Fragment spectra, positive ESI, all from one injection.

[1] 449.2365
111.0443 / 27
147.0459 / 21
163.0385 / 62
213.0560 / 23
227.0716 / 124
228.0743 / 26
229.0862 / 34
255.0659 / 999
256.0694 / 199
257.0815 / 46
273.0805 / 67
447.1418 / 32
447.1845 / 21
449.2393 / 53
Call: Composition C20H34N4NaO6+; not identified further. This ion alone may not settle the call. Some main peaks are unassigned, so the spectrum may be mixed. Retention 4.0 min.

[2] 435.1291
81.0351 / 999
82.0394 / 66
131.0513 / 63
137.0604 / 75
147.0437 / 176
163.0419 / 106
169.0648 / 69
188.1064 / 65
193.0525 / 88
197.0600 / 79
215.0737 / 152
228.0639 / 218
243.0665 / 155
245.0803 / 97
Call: Tentative composition C21H23O10+. Some main peaks are unassigned, so the spectrum may be mixed. Retention 3.9 min.

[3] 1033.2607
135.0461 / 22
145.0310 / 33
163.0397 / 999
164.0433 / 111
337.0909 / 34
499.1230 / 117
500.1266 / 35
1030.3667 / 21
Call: Tentatively Cynarin, O=C(C=Cc1ccc(O)c(O)c1)OC1CC(OC(=O)C=Cc2ccc(O)c(O)c2)(C(=O)O)CC(O)C1O or a related isomer (C25H24O12, [2M+H]+). This ion alone may not settle the call. (p = 0.54). Retention 3.9 min.

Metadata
Sample origin: Coffea arabica
Acquired on: maXis
This injection: material: brewed liquid coffee; latitude and longitude as deposited: 32.87 N, 117.23 W; extract: ethanol-water (9:1); caffeine: caffeinated; method: C18 reverse phase UHPLC, maXis Impact HD, ESI positive
Study: Sytem wide MS class 2018 Food group 3 coffee
Keywords: coffee, food, GFOP
